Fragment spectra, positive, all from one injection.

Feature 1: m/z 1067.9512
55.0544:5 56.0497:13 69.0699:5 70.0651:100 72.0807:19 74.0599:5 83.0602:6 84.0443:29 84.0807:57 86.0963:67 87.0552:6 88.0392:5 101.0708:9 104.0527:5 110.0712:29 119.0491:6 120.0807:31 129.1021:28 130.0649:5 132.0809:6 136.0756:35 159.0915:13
By mass alone: 159.0915 C10H11N2+, 136.0756 C8H10NO+, 132.0809 C9H10N+, 130.0649 C9H8N+, 129.1021 C6H13N2O+, 120.0807 C8H10N+, 110.0712 C5H8N3+, 101.0708 C4H9N2O+, 88.0392 C3H6NO2+, 87.0552 C3H7N2O+, 86.0963 C5H12N+, 84.0807 C5H10N+, 84.0443 C4H6NO+, 83.0602 C4H7N2+, 72.0807 C4H10N+, 70.0651 C4H8N+, 69.0699 C5H9+, 56.0497 C3H6N+, 55.0544 C4H7+. No confident formula. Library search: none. Retention 300 s.

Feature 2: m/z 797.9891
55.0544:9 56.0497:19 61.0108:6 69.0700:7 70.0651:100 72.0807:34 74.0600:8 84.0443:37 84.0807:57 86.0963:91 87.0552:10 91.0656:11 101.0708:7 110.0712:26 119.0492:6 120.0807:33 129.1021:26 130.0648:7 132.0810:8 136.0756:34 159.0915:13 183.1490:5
By mass alone: 159.0915 C10H11N2+, 136.0756 C8H10NO+, 132.0810 C9H10N+, 130.0648 C9H8N+, 129.1021 C6H13N2O+, 120.0807 C8H10N+, 110.0712 C5H8N3+, 101.0708 C4H9N2O+, 87.0552 C3H7N2O+, 86.0963 C5H12N+, 84.0807 C5H10N+, 84.0443 C4H6NO+, 74.0600 C3H8NO+, 72.0807 C4H10N+, 70.0651 C4H8N+, 69.0700 C5H9+, 56.0497 C3H6N+, 55.0544 C4H7+. No confident formula. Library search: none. Retention 305 s.

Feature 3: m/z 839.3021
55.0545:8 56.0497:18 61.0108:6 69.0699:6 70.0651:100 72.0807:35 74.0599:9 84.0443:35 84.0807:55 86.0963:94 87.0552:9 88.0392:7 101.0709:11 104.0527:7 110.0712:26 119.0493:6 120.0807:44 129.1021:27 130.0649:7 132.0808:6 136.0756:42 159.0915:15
By mass alone: 159.0915 C10H11N2+, 136.0756 C8H10NO+, 132.0808 C9H10N+, 130.0649 C9H8N+, 129.1021 C6H13N2O+, 120.0807 C8H10N+, 110.0712 C5H8N3+, 101.0709 C4H9N2O+, 88.0392 C3H6NO2+, 87.0552 C3H7N2O+, 86.0963 C5H12N+, 84.0807 C5H10N+, 84.0443 C4H6NO+, 74.0599 C3H8NO+, 72.0807 C4H10N+, 70.0651 C4H8N+, 69.0699 C5H9+, 56.0497 C3H6N+, 55.0545 C4H7+. No confident formula. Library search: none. Retention 308 s.

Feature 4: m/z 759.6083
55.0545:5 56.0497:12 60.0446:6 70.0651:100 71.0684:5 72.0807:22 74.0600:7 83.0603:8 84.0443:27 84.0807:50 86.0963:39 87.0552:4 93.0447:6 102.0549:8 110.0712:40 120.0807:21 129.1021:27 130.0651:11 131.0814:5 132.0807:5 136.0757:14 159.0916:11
By mass alone: 159.0916 C10H11N2+, 136.0757 C8H10NO+, 132.0807 C9H10N+, 130.0651 C9H8N+, 129.1021 C6H13N2O+, 120.0807 C8H10N+, 110.0712 C5H8N3+, 102.0549 C4H8NO2+, 93.0447 C5H5N2+, 86.0963 C5H12N+, 84.0807 C5H10N+, 84.0443 C4H6NO+, 83.0603 C4H7N2+, 74.0600 C3H8NO+, 72.0807 C4H10N+, 70.0651 C4H8N+, 60.0446 C2H6NO+, 56.0497 C3H6N+, 55.0545 C4H7+. No confident formula. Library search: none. Retention 290 s.

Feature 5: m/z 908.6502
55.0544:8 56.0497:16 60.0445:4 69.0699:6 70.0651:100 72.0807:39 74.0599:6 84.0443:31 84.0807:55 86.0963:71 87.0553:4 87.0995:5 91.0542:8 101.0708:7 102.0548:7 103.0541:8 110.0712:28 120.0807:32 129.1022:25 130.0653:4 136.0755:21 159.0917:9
By mass alone: 159.0917 C10H11N2+, 136.0755 C8H10NO+, 129.1022 C6H13N2O+, 120.0807 C8H10N+, 110.0712 C5H8N3+, 103.0541 C8H7+, 102.0548 C4H8NO2+, 101.0708 C4H9N2O+, 91.0542 C7H7+, 86.0963 C5H12N+, 84.0807 C5H10N+, 84.0443 C4H6NO+, 74.0599 C3H8NO+, 72.0807 C4H10N+, 70.0651 C4H8N+, 69.0699 C5H9+, 56.0497 C3H6N+, 55.0544 C4H7+. No confident formula. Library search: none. Retention 307 s.

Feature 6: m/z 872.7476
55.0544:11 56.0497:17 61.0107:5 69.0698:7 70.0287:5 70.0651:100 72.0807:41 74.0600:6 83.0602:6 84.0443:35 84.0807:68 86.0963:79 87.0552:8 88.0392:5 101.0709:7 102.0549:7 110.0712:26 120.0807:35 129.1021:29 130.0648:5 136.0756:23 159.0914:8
By mass alone: 159.0914 C10H11N2+, 136.0756 C8H10NO+, 130.0648 C9H8N+, 129.1021 C6H13N2O+, 120.0807 C8H10N+, 110.0712 C5H8N3+, 102.0549 C4H8NO2+, 101.0709 C4H9N2O+, 87.0552 C3H7N2O+, 86.0963 C5H12N+, 84.0807 C5H10N+, 84.0443 C4H6NO+, 83.0602 C4H7N2+, 74.0600 C3H8NO+, 72.0807 C4H10N+, 70.0651 C4H8N+, 69.0698 C5H9+, 56.0497 C3H6N+, 55.0544 C4H7+. No confident formula. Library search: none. Retention 297 s.

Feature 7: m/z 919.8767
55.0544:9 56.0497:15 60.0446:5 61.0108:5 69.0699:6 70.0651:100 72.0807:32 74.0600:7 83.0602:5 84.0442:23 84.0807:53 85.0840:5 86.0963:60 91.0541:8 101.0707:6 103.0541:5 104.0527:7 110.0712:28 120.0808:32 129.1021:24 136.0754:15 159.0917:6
By mass alone: 159.0917 C10H11N2+, 136.0754 C8H10NO+, 129.1021 C6H13N2O+, 120.0808 C8H10N+, 110.0712 C5H8N3+, 101.0707 C4H9N2O+, 91.0541 C7H7+, 86.0963 C5H12N+, 84.0807 C5H10N+, 84.0442 C4H6NO+, 74.0600 C3H8NO+, 72.0807 C4H10N+, 70.0651 C4H8N+, 69.0699 C5H9+, 56.0497 C3H6N+, 55.0544 C4H7+. No confident formula. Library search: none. Retention 313 s.

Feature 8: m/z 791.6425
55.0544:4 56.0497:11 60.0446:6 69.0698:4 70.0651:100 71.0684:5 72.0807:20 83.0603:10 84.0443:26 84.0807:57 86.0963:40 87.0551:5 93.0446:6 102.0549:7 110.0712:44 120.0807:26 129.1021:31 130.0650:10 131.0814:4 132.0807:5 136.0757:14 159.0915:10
By mass alone: 159.0915 C10H11N2+, 136.0757 C8H10NO+, 132.0807 C9H10N+, 130.0650 C9H8N+, 129.1021 C6H13N2O+, 120.0807 C8H10N+, 110.0712 C5H8N3+, 102.0549 C4H8NO2+, 93.0446 C5H5N2+, 86.0963 C5H12N+, 84.0807 C5H10N+, 84.0443 C4H6NO+, 83.0603 C4H7N2+, 72.0807 C4H10N+, 70.0651 C4H8N+, 60.0446 C2H6NO+, 56.0497 C3H6N+. No confident formula. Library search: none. Retention 294 s.

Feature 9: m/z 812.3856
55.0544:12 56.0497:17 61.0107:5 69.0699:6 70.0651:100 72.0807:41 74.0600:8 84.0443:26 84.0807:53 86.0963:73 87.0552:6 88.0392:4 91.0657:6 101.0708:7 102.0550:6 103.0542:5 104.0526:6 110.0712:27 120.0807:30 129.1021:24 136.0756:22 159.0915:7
By mass alone: 159.0915 C10H11N2+, 136.0756 C8H10NO+, 129.1021 C6H13N2O+, 120.0807 C8H10N+, 110.0712 C5H8N3+, 103.0542 C8H7+, 102.0550 C4H8NO2+, 101.0708 C4H9N2O+, 87.0552 C3H7N2O+, 86.0963 C5H12N+, 84.0807 C5H10N+, 84.0443 C4H6NO+, 74.0600 C3H8NO+, 72.0807 C4H10N+, 70.0651 C4H8N+, 69.0699 C5H9+, 56.0497 C3H6N+, 55.0544 C4H7+. No confident formula. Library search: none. Retention 312 s.

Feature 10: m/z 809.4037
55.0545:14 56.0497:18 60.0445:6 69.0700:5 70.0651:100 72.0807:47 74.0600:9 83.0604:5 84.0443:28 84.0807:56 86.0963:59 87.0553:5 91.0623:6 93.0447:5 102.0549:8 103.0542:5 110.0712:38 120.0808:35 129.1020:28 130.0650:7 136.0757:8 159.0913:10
By mass alone: 159.0913 C10H11N2+, 136.0757 C8H10NO+, 130.0650 C9H8N+, 129.1020 C6H13N2O+, 120.0808 C8H10N+, 110.0712 C5H8N3+, 102.0549 C4H8NO2+, 86.0963 C5H12N+, 84.0807 C5H10N+, 84.0443 C4H6NO+, 83.0604 C4H7N2+, 74.0600 C3H8NO+, 72.0807 C4H10N+, 70.0651 C4H8N+, 69.0700 C5H9+, 60.0445 C2H6NO+, 56.0497 C3H6N+, 55.0545 C4H7+. No confident formula. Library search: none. Retention 295 s.

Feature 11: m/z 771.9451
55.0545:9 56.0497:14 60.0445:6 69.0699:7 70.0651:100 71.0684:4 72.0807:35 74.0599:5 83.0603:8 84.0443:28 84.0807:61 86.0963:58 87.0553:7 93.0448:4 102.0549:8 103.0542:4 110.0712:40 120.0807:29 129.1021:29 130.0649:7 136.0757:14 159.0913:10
By mass alone: 159.0913 C10H11N2+, 136.0757 C8H10NO+, 130.0649 C9H8N+, 129.1021 C6H13N2O+, 120.0807 C8H10N+, 110.0712 C5H8N3+, 102.0549 C4H8NO2+, 87.0553 C3H7N2O+, 86.0963 C5H12N+, 84.0807 C5H10N+, 84.0443 C4H6NO+, 83.0603 C4H7N2+, 74.0599 C3H8NO+, 72.0807 C4H10N+, 70.0651 C4H8N+, 69.0699 C5H9+, 60.0445 C2H6NO+, 56.0497 C3H6N+, 55.0545 C4H7+. No confident formula. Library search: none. Retention 296 s.

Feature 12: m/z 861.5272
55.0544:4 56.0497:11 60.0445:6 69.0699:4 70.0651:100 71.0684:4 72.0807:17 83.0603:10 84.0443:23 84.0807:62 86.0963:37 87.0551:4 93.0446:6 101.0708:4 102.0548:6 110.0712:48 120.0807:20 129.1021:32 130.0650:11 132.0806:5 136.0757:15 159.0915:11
By mass alone: 159.0915 C10H11N2+, 136.0757 C8H10NO+, 132.0806 C9H10N+, 130.0650 C9H8N+, 129.1021 C6H13N2O+, 120.0807 C8H10N+, 110.0712 C5H8N3+, 102.0548 C4H8NO2+, 93.0446 C5H5N2+, 86.0963 C5H12N+, 84.0807 C5H10N+, 84.0443 C4H6NO+, 83.0603 C4H7N2+, 72.0807 C4H10N+, 70.0651 C4H8N+, 60.0445 C2H6NO+, 56.0497 C3H6N+. No confident formula. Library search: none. Retention 292 s.

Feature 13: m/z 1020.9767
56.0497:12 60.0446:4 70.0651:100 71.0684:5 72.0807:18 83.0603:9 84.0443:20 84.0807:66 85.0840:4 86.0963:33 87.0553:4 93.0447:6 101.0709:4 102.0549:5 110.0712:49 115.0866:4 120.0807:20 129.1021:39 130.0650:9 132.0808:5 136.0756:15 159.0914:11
By mass alone: 159.0914 C10H11N2+, 136.0756 C8H10NO+, 130.0650 C9H8N+, 129.1021 C6H13N2O+, 120.0807 C8H10N+, 110.0712 C5H8N3+, 93.0447 C5H5N2+, 86.0963 C5H12N+, 84.0807 C5H10N+, 84.0443 C4H6NO+, 83.0603 C4H7N2+, 72.0807 C4H10N+, 70.0651 C4H8N+, 56.0497 C3H6N+. No confident formula. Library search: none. Retention 291 s.

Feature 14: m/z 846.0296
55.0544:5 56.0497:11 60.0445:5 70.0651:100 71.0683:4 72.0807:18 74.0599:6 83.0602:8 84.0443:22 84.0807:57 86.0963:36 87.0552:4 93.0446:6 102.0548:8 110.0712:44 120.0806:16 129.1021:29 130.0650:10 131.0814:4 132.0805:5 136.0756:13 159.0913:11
By mass alone: 159.0913 C10H11N2+, 136.0756 C8H10NO+, 132.0805 C9H10N+, 130.0650 C9H8N+, 129.1021 C6H13N2O+, 120.0806 C8H10N+, 110.0712 C5H8N3+, 102.0548 C4H8NO2+, 93.0446 C5H5N2+, 86.0963 C5H12N+, 84.0807 C5H10N+, 84.0443 C4H6NO+, 83.0602 C4H7N2+, 74.0599 C3H8NO+, 72.0807 C4H10N+, 70.0651 C4H8N+, 56.0497 C3H6N+. No confident formula. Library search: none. Retention 291 s.

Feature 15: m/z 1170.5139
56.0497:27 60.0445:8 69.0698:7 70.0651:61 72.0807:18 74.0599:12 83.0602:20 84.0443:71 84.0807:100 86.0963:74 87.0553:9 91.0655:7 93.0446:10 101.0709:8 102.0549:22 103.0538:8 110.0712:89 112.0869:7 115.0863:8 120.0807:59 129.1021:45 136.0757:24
By mass alone: 136.0757 C8H10NO+, 129.1021 C6H13N2O+, 120.0807 C8H10N+, 115.0863 C5H11N2O+, 112.0869 C5H10N3+, 110.0712 C5H8N3+, 103.0538 C8H7+, 102.0549 C4H8NO2+, 101.0709 C4H9N2O+, 93.0446 C5H5N2+, 87.0553 C3H7N2O+, 86.0963 C5H12N+, 84.0807 C5H10N+, 84.0443 C4H6NO+, 83.0602 C4H7N2+, 74.0599 C3H8NO+, 72.0807 C4H10N+, 70.0651 C4H8N+, 69.0698 C5H9+, 60.0445 C2H6NO+, 56.0497 C3H6N+. No confident formula. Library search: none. Retention 290 s.

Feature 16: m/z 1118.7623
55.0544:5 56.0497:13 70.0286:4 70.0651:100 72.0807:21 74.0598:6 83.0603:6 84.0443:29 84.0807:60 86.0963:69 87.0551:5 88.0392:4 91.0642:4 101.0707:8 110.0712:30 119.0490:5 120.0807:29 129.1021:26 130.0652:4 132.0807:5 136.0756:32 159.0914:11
By mass alone: 159.0914 C10H11N2+, 136.0756 C8H10NO+, 129.1021 C6H13N2O+, 120.0807 C8H10N+, 110.0712 C5H8N3+, 101.0707 C4H9N2O+, 86.0963 C5H12N+, 84.0807 C5H10N+, 84.0443 C4H6NO+, 83.0603 C4H7N2+, 74.0598 C3H8NO+, 72.0807 C4H10N+, 70.0651 C4H8N+, 56.0497 C3H6N+. No confident formula. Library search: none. Retention 302 s.

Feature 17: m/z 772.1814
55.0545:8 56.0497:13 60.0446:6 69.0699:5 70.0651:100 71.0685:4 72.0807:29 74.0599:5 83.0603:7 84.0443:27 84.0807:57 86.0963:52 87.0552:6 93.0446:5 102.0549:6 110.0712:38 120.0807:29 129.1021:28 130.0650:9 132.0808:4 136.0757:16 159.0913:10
By mass alone: 159.0913 C10H11N2+, 136.0757 C8H10NO+, 130.0650 C9H8N+, 129.1021 C6H13N2O+, 120.0807 C8H10N+, 110.0712 C5H8N3+, 102.0549 C4H8NO2+, 87.0552 C3H7N2O+, 86.0963 C5H12N+, 84.0807 C5H10N+, 84.0443 C4H6NO+, 83.0603 C4H7N2+, 74.0599 C3H8NO+, 72.0807 C4H10N+, 70.0651 C4H8N+, 69.0699 C5H9+, 60.0446 C2H6NO+, 56.0497 C3H6N+, 55.0545 C4H7+. No confident formula. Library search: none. Retention 294 s.

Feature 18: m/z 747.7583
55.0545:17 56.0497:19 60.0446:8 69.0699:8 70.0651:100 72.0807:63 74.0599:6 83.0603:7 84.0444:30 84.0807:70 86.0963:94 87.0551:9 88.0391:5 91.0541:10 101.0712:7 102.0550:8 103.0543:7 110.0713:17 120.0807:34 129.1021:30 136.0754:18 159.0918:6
By mass alone: 159.0918 C10H11N2+, 136.0754 C8H10NO+, 129.1021 C6H13N2O+, 120.0807 C8H10N+, 110.0713 C5H8N3+, 103.0543 C8H7+, 102.0550 C4H8NO2+, 101.0712 C4H9N2O+, 91.0541 C7H7+, 88.0391 C3H6NO2+, 87.0551 C3H7N2O+, 86.0963 C5H12N+, 84.0807 C5H10N+, 84.0444 C4H6NO+, 83.0603 C4H7N2+, 74.0599 C3H8NO+, 72.0807 C4H10N+, 70.0651 C4H8N+, 69.0699 C5H9+, 60.0446 C2H6NO+, 56.0497 C3H6N+, 55.0545 C4H7+. No confident formula. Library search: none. Retention 295 s.

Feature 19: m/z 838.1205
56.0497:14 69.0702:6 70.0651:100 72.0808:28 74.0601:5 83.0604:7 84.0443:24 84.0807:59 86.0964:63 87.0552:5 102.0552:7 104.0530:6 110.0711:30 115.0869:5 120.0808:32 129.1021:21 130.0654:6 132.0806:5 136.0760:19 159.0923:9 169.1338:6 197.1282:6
By mass alone: 169.1338 C9H17N2O+, 136.0760 C8H10NO+, 130.0654 C9H8N+, 129.1021 C6H13N2O+, 120.0808 C8H10N+, 110.0711 C5H8N3+, 102.0552 C4H8NO2+, 86.0964 C5H12N+, 84.0807 C5H10N+, 84.0443 C4H6NO+, 83.0604 C4H7N2+, 74.0601 C3H8NO+, 72.0808 C4H10N+, 70.0651 C4H8N+, 69.0702 C5H9+, 56.0497 C3H6N+. No confident formula. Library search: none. Retention 313 s.

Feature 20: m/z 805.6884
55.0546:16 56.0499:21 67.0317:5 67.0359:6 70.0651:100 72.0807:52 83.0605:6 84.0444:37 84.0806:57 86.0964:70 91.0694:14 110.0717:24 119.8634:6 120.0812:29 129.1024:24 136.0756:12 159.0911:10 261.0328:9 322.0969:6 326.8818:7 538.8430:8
By mass alone: 159.0911 C10H11N2+, 136.0756 C8H10NO+, 129.1024 C6H13N2O+, 120.0812 C8H10N+, 86.0964 C5H12N+, 84.0806 C5H10N+, 84.0444 C4H6NO+, 83.0605 C4H7N2+, 72.0807 C4H10N+, 70.0651 C4H8N+, 56.0499 C3H6N+, 55.0546 C4H7+. No confident formula. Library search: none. Retention 307 s.

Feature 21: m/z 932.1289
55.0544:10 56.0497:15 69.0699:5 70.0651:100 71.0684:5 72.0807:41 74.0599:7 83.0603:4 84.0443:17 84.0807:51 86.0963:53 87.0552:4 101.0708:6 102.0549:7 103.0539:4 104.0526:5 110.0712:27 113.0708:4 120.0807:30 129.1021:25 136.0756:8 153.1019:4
By mass alone: 136.0756 C8H10NO+, 129.1021 C6H13N2O+, 120.0807 C8H10N+, 110.0712 C5H8N3+, 102.0549 C4H8NO2+, 101.0708 C4H9N2O+, 86.0963 C5H12N+, 84.0807 C5H10N+, 84.0443 C4H6NO+, 74.0599 C3H8NO+, 72.0807 C4H10N+, 70.0651 C4H8N+, 69.0699 C5H9+, 56.0497 C3H6N+, 55.0544 C4H7+. No confident formula. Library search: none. Retention 309 s.

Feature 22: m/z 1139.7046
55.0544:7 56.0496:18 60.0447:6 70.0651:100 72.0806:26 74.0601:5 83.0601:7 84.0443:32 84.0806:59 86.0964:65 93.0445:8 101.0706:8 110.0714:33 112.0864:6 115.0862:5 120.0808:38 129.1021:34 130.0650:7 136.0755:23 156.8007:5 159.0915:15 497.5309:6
By mass alone: 159.0915 C10H11N2+, 136.0755 C8H10NO+, 130.0650 C9H8N+, 129.1021 C6H13N2O+, 120.0808 C8H10N+, 115.0862 C5H11N2O+, 112.0864 C5H10N3+, 110.0714 C5H8N3+, 101.0706 C4H9N2O+, 93.0445 C5H5N2+, 86.0964 C5H12N+, 84.0806 C5H10N+, 84.0443 C4H6NO+, 83.0601 C4H7N2+, 74.0601 C3H8NO+, 72.0806 C4H10N+, 70.0651 C4H8N+, 60.0447 C2H6NO+, 56.0496 C3H6N+, 55.0544 C4H7+. No confident formula. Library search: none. Retention 302 s.

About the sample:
Sample origin: Mus musculus
MS platform: Q Exactive
Material: liver
Genotype: Baat knockout
Extract: 70% methanol
Title: BAAT knockout mouse metabolome
